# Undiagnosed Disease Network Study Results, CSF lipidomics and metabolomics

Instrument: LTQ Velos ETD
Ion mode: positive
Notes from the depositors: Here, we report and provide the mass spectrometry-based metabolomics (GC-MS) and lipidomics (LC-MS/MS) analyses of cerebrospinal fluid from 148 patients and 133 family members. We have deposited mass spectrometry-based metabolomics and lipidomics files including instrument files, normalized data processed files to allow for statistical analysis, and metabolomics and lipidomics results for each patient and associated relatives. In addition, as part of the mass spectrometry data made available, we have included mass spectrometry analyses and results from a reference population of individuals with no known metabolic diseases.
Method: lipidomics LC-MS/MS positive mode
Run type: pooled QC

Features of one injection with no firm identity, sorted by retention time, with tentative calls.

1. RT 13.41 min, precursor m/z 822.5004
766.445 (rel. 322)  765.387 (rel. 44)  604.312 (rel. 436)(C36H43N3NaO4+)  588.310 (rel. 56)  586.301 (rel. 1000)  548.355 (rel. 32)  386.152 (rel. 157)(C26H21NNaO+)  382.133 (rel. 96)(C27H16N3+)  368.138 (rel. 264)(C23H18N3O2+)  325.162 (rel. 70)(C15H26NaO6+)
Annotation: C48H69N3NaO7+; most likely C48H69N3O7 as [M+Na]+. No structure assigned. This scan alone may not settle the call.
Candidates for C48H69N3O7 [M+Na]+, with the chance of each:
  0.05 CC(C)(C)c1cc(Cn2c(=O)n(Cc3cc(C(C)(C)C)c(O)c(C(C)(C)C)c3)c(=O)n(Cc3cc(C(C)(C)C)c(O)c(C(C)(C)CO)c3)c2=O)cc(C(C)(C)C)c1O (in silico)
  0.03 CC(C)(C)c1cc(Cn2c(=O)n(Cc3cc(C(C)(C)C)c(O)c(C(C)(C)C)c3)c(=O)n(C(O)c3cc(C(C)(C)C)c(O)c(C(C)(C)C)c3)c2=O)cc(C(C)(C)C)c1O (in silico)
  0.03 CC(C)(C)c1cc(Cn2c(=O)n(Cc3cc(C(C)(C)C)c(O)c(C(C)(C)C)c3)c(=O)n(Cc3cc(C(C)(C)C)c(O)c(C(C)(C)C)c3O)c2=O)cc(C(C)(C)C)c1O (in silico)
  0.89 something else

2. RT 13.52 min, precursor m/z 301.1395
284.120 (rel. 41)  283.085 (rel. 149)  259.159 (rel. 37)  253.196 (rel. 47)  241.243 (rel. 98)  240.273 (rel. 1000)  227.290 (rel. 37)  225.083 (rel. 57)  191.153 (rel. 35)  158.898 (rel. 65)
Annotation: Ion formula probably C16H22NaO4+. Another ion of the same compound would help confirm this.

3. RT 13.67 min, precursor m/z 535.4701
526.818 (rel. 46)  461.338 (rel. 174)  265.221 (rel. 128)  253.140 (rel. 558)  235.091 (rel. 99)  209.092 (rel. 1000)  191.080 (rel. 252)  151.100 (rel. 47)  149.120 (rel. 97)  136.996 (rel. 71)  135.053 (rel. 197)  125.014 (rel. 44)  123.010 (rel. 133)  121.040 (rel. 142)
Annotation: Composition C34H63O4+; not identified further. This scan alone may not settle the call. Much of the strong signal is not assigned to this ion.

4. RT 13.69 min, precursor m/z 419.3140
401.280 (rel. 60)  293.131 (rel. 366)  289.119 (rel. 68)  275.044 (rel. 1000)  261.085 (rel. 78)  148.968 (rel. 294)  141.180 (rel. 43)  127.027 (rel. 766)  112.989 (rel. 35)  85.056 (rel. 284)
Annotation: Ion formula probably C26H43O4+. This scan alone may not settle the call. Much of the strong signal is not assigned to this ion.

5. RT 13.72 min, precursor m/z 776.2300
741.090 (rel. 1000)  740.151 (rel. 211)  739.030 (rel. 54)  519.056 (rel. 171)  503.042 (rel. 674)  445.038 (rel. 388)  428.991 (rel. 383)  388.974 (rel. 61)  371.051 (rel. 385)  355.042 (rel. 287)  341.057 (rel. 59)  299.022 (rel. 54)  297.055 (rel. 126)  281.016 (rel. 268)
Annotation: Reads as siloxane background ion. This scan alone may not settle the call.

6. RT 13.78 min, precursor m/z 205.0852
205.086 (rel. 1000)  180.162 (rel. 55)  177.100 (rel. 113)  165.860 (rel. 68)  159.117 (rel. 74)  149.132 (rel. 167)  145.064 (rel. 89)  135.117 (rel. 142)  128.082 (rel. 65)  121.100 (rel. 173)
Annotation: Ion formula probably C12H13O3+.

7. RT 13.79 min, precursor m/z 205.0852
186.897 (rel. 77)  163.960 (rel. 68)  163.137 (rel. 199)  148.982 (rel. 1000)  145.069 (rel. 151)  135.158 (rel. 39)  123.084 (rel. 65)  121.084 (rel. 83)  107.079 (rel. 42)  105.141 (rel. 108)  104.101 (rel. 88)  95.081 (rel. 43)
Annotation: Ion formula probably C12H13O3+. This scan alone may not settle the call. Much of the strong signal is not assigned to this ion.

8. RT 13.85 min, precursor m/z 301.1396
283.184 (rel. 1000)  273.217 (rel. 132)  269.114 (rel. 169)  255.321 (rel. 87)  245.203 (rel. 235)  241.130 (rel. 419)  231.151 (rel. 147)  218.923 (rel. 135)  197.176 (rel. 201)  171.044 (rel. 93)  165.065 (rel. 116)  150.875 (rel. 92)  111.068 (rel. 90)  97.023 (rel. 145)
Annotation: Ion formula probably C16H22NaO4+. Another ion of the same compound would help confirm this.

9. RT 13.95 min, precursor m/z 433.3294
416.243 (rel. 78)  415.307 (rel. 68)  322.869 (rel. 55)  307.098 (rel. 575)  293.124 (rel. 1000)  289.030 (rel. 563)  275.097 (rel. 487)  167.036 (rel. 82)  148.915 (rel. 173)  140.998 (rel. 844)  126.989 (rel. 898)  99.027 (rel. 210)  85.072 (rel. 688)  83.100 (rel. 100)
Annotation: Ion formula probably C27H45O4+. This scan alone may not settle the call. Much of the strong signal is not assigned to this ion.

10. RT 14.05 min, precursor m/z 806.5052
806.507 (rel. 1000)(C48H69N3NaO6+ precursor)  589.343 (rel. 36)  588.341 (rel. 175)  371.176 (rel. 25)  370.173 (rel. 255)(C18H25N3NaO4+)  241.156 (rel. 50)(C15H22NaO+)  219.174 (rel. 54)(C15H23O+)  184.073 (rel. 22)(C10H11NNaO+)  152.007 (rel. 66)(C3H3N3NaO3+)
Annotation: Tentatively CC(C)Cc1cc(Cn2c(=O)n(Cc3cc(CC(C)C)c(O)c(C(C)(C)C)c3)c(=O)n(Cc3cc(CC(C)C)c(O)c(C(C)(C)C)c3)c2=O)cc(C(C)(C)C)c1O or a related isomer (C48H69N3O6, [M+Na]+). Likely class: Benzene and substituted derivatives.
Candidates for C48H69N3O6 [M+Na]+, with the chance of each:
  0.30 Irganox 3114, CC(C)(C)c1cc(Cn2c(=O)n(Cc3cc(C(C)(C)C)c(O)c(C(C)(C)C)c3)c(=O)n(Cc3cc(C(C)(C)C)c(O)c(C(C)(C)C)c3)c2=O)cc(C(C)(C)C)c1O
  0.03 CC(C)Cc1cc(Cn2c(=O)n(Cc3cc(CC(C)C)c(O)c(C(C)(C)C)c3)c(=O)n(Cc3cc(CC(C)C)c(O)c(C(C)(C)C)c3)c2=O)cc(C(C)(C)C)c1O
  0.67 something else

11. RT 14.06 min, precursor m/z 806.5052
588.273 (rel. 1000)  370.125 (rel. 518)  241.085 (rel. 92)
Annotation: Ion formula probably C48H69N3NaO6+. This scan alone may not settle the call.

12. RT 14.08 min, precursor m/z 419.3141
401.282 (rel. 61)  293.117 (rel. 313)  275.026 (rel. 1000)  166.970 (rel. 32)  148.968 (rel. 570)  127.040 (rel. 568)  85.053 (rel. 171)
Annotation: Ion formula probably C26H43O4+. This scan alone may not settle the call. Much of the strong signal is not assigned to this ion.

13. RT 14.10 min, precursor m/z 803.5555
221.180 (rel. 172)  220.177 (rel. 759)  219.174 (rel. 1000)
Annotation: Tentatively Irganox 3114, CC(C)(C)c1cc(Cn2c(=O)n(Cc3cc(C(C)(C)C)c(O)c(C(C)(C)C)c3)c(=O)n(Cc3cc(C(C)(C)C)c(O)c(C(C)(C)C)c3)c2=O)cc(C(C)(C)C)c1O or a related isomer (C48H69N3O6, [M+NH4]+). What was isolated is the M+2 isotope of that ion.

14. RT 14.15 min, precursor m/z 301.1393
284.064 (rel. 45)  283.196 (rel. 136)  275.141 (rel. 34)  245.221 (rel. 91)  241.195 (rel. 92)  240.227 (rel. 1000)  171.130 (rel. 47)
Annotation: Ion formula probably C16H22NaO4+. Another ion of the same compound would help confirm this.

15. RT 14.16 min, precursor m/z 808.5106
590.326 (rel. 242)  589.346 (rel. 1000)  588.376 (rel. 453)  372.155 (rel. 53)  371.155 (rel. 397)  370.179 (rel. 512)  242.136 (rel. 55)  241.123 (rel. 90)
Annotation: Ion formula probably C48H69N3NaO6+. What was isolated is the M+2 isotope of that ion.

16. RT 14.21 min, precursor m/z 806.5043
806.507 (rel. 1000)(C48H69N3NaO6+ precursor)  588.340 (rel. 152)(C33H47N3NaO5+)  370.173 (rel. 197)(C18H25N3NaO4+)  241.156 (rel. 39)(C15H22NaO+)  219.174 (rel. 41)(C15H23O+)  184.073 (rel. 10)(C10H11NNaO+)  152.006 (rel. 49)(C3H3N3NaO3+)
Annotation: Tentatively CC(C)Cc1cc(Cn2c(=O)n(Cc3cc(CC(C)C)c(O)c(C(C)(C)C)c3)c(=O)n(Cc3cc(CC(C)C)c(O)c(C(C)(C)C)c3)c2=O)cc(C(C)(C)C)c1O or a related isomer (C48H69N3O6, [M+Na]+). Likely class: Benzene and substituted derivatives.
Candidates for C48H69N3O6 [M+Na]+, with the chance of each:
  0.30 Irganox 3114, CC(C)(C)c1cc(Cn2c(=O)n(Cc3cc(C(C)(C)C)c(O)c(C(C)(C)C)c3)c(=O)n(Cc3cc(C(C)(C)C)c(O)c(C(C)(C)C)c3)c2=O)cc(C(C)(C)C)c1O
  0.03 CC(C)Cc1cc(Cn2c(=O)n(Cc3cc(CC(C)C)c(O)c(C(C)(C)C)c3)c(=O)n(Cc3cc(CC(C)C)c(O)c(C(C)(C)C)c3)c2=O)cc(C(C)(C)C)c1O
  0.67 something else

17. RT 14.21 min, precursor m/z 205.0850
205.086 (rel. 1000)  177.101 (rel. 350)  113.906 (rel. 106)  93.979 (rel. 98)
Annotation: Ion formula probably C12H13O3+.

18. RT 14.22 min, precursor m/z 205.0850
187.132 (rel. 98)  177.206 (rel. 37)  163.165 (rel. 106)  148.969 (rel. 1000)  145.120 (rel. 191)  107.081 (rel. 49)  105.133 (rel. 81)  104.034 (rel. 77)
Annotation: Ion formula probably C12H13O3+. This scan alone may not settle the call. Much of the strong signal is not assigned to this ion.

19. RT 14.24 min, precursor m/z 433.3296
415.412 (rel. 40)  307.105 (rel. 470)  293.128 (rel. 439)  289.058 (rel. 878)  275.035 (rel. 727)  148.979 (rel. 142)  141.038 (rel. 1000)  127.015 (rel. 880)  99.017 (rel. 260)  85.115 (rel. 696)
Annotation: Ion formula probably C27H45O4+. This scan alone may not settle the call. Much of the strong signal is not assigned to this ion.

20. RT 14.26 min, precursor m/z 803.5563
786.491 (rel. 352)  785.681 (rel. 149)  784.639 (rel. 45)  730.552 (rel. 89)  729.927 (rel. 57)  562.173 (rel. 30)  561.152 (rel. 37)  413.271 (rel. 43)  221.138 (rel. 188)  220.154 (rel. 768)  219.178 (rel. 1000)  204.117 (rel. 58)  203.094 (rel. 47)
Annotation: Ion formula probably C48H73N4O6+. What was isolated is the M+2 isotope of that ion.

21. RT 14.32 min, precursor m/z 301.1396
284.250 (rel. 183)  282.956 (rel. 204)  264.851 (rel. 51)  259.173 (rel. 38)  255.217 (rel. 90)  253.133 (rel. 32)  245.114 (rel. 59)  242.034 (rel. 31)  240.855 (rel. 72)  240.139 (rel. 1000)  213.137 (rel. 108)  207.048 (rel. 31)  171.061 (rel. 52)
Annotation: Ion formula probably C16H22NaO4+. This scan alone may not settle the call.

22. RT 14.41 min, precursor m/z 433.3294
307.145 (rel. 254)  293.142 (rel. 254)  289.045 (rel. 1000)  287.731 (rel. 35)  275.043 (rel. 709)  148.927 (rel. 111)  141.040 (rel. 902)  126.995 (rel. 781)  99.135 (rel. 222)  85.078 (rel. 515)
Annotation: Ion formula probably C27H45O4+. This scan alone may not settle the call. Much of the strong signal is not assigned to this ion.

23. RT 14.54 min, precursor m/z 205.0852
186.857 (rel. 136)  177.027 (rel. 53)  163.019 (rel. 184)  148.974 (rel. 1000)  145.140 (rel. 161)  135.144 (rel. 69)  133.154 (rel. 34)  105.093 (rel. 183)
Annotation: Ion formula probably C12H13O3+. This scan alone may not settle the call. Much of the strong signal is not assigned to this ion.

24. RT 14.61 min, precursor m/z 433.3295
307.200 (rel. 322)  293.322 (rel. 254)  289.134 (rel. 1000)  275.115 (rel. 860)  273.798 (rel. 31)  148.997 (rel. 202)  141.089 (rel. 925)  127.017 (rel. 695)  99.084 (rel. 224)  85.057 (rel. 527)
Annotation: Ion formula probably C27H45O4+. This scan alone may not settle the call. Much of the strong signal is not assigned to this ion.

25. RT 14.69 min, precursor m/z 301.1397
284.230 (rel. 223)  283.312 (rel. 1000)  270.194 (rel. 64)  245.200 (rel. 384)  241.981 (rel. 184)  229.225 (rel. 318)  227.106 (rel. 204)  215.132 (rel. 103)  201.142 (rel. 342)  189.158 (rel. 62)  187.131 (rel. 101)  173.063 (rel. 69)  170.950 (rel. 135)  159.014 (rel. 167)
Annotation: Ion formula probably C16H22NaO4+. This scan alone may not settle the call.

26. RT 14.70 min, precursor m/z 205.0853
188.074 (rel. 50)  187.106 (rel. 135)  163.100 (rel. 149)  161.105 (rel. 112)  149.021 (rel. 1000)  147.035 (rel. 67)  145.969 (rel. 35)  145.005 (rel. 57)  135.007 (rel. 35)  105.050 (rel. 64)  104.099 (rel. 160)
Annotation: Ion formula probably C12H13O3+. This scan alone may not settle the call. Much of the strong signal is not assigned to this ion.

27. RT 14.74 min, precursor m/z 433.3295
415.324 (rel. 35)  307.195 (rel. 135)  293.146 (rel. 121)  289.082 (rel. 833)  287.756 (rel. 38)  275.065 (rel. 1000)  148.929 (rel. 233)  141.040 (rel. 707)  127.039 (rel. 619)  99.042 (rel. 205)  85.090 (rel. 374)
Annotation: Ion formula probably C27H45O4+. This scan alone may not settle the call. Much of the strong signal is not assigned to this ion.

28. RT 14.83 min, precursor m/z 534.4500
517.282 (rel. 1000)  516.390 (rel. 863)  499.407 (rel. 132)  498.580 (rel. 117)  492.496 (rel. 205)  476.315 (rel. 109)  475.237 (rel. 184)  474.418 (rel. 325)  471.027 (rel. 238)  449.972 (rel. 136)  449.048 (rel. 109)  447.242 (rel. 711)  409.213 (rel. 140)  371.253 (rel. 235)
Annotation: Ion formula probably C33H60NO4+. Much of the strong signal is not assigned to this ion.

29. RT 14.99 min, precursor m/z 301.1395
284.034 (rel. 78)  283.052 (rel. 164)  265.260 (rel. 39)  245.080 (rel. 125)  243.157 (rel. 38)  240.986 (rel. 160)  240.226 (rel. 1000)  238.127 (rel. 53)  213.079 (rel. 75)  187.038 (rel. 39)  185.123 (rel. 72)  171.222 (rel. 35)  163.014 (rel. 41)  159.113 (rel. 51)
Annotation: Ion formula probably C16H22NaO4+. This scan alone may not settle the call.
